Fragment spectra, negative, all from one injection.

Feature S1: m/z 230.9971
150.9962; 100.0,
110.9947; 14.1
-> Composition C8H7O6S-; not identified further. This scan alone may not settle the call. Some main peaks are unassigned, so the spectrum may be mixed. CE 35.

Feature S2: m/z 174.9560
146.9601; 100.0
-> Likely inorganic or metal-containing ion. CE 35.

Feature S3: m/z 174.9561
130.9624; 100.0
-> Ion formula probably CH5O6P2-. CE 35.

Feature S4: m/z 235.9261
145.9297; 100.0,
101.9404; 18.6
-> Likely inorganic or metal-containing ion. CE 35.

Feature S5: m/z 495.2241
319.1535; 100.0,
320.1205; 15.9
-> Ion formula probably C25H35O10-. CE 35.

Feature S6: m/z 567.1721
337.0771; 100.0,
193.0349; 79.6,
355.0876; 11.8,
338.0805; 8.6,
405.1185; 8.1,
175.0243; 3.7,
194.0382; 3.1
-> Ion formula probably C26H31O14-. CE 35.
Peak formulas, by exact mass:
  193.0349 C6H9O7-
  337.0771 C12H17O11-
  355.0876 C12H19O12-
  405.1185 C20H21O9- (loss of C6H10O5)

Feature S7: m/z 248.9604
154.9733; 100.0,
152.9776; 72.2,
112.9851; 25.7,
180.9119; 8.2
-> Likely inorganic or metal-containing ion. CE 35.

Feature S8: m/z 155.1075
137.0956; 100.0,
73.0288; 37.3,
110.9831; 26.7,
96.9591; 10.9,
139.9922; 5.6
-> Ion C9H15O2-, likely [M-H]- of C9H16O2; structure open. CE 35.

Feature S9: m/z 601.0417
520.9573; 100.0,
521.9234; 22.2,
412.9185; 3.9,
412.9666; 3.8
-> Likely inorganic or metal-containing ion. CE 35.

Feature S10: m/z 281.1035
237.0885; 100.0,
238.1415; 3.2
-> Ion formula probably C14H17O6-. This scan alone may not settle the call. Some main peaks are unassigned, so the spectrum may be mixed. CE 35.

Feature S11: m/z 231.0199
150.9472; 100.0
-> Likely inorganic or metal-containing ion. CE 35.

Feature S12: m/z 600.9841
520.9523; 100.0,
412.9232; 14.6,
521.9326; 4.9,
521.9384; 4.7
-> Likely inorganic or metal-containing ion. CE 35.

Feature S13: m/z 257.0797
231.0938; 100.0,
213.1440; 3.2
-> Composition C13H14NaO4-; not identified further. This ion alone may not settle the call. Some main peaks are unassigned, so the spectrum may be mixed. CE 35.

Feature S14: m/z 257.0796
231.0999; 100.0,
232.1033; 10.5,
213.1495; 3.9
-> Composition C13H14NaO4-; not identified further. This ion alone may not settle the call. Some main peaks are unassigned, so the spectrum may be mixed. CE 35.

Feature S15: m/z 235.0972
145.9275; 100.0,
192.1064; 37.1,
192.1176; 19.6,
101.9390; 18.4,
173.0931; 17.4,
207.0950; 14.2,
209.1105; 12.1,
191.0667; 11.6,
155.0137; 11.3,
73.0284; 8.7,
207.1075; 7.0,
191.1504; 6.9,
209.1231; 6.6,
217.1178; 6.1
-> Composition C13H15O4-; not identified further. This scan alone may not settle the call. Some main peaks are unassigned, so the spectrum may be mixed. CE 35.

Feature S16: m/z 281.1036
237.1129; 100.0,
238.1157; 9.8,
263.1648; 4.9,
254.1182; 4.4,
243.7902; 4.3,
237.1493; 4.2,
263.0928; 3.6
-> Ion formula probably C14H17O6-. CE 35.
Peak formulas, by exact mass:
  237.1129 C13H17O4- (loss of CO2)

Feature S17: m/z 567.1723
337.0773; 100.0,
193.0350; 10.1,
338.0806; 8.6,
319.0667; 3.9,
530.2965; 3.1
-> Ion formula probably C26H31O14-. CE 35.
Peak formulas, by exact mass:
  193.0350 C6H9O7-
  337.0773 C12H17O11-

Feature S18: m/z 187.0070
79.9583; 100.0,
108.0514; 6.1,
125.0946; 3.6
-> Ion formula probably C7H7O4S-. CE 35.

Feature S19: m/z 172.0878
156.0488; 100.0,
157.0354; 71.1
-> Composition C10H10N3-; not identified further. This scan alone may not settle the call. Some main peaks are unassigned, so the spectrum may be mixed. CE 35.

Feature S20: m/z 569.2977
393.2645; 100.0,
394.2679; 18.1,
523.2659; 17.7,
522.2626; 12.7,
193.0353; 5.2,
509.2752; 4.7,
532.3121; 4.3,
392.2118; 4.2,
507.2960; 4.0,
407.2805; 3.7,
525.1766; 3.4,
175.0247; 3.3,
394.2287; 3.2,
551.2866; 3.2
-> Ion C29H45O11-, likely [M-H]- of C29H46O11; structure open. CE 35.
Peak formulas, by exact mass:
  193.0353 C6H9O7-
  393.2645 C23H37O5- (loss of C6H8O6)
  509.2752 C27H41O9- (loss of C2H4O2)

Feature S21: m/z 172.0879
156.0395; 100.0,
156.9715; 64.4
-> Composition C10H10N3-; not identified further. This scan alone may not settle the call. Some main peaks are unassigned, so the spectrum may be mixed. CE 35.

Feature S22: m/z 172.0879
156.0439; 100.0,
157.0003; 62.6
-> Composition C10H10N3-; not identified further. This scan alone may not settle the call. Some main peaks are unassigned, so the spectrum may be mixed. CE 35.

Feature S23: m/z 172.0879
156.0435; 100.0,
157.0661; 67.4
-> Composition C10H10N3-; not identified further. This scan alone may not settle the call. Some main peaks are unassigned, so the spectrum may be mixed. CE 35.

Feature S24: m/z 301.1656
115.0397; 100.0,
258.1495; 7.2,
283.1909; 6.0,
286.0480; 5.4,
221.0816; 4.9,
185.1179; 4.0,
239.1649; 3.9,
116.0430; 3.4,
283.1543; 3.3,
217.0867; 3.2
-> Ion C15H25O6-, likely [M-H]- of C15H26O6; structure open. CE 35.
Peak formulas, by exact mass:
  115.0397 C5H7O3- (loss of C10H18O3)
  221.0816 C12H13O4- (loss of C3H12O2)

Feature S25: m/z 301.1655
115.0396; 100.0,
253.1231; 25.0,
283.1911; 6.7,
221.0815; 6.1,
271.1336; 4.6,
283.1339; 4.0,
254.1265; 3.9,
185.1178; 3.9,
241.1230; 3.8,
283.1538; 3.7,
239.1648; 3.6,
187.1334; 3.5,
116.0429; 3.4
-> Ion C15H25O6-, likely [M-H]- of C15H26O6; structure open. CE 35.
Peak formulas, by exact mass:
  115.0396 C5H7O3- (loss of C10H18O3)
  221.0815 C12H13O4- (loss of C3H12O2)

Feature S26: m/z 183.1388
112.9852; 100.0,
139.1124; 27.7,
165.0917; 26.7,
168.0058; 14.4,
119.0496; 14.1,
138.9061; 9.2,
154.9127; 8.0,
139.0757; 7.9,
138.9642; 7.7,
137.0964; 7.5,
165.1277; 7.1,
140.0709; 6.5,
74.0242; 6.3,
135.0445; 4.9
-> Ion C11H19O2-, likely [M-H]- of C11H20O2; structure open. Some main peaks are unassigned, so the spectrum may be mixed. CE 35.

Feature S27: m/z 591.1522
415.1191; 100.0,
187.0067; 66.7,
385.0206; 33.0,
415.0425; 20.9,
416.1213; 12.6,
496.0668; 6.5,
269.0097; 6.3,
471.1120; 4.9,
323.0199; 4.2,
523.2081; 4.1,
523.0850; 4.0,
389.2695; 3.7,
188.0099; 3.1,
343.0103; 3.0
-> Ion formula probably C31H27O12-. CE 35.
Peak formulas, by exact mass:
  415.1191 C25H19O6- (loss of C6H8O6)

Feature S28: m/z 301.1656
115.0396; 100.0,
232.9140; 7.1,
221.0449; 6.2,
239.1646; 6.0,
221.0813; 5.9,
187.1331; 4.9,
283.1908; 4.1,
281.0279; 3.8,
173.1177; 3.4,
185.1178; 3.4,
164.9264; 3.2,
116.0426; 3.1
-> Ion C15H25O6-, likely [M-H]- of C15H26O6; structure open. CE 35.
Peak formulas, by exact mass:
  115.0396 C5H7O3- (loss of C10H18O3)
  187.1331 C10H19O3- (loss of C5H6O3)
  221.0813 C12H13O4- (loss of C3H12O2)
  239.1646 C14H23O3- (loss of CH2O3)

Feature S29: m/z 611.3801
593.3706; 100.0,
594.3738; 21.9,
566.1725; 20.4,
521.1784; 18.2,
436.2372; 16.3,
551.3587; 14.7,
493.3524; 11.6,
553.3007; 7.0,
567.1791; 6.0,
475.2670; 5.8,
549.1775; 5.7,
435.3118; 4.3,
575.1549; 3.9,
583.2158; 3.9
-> Ion formula probably C33H55O10-. CE 35.
Peak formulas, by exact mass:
  435.3118 C26H43O5- (loss of C7H12O5)
  493.3524 C29H49O6- (loss of C4H6O4)
  551.3587 C31H51O8- (loss of C2H4O2)
  553.3007 C29H45O10- (loss of C4H10)
  593.3706 C33H53O9- (loss of H2O)
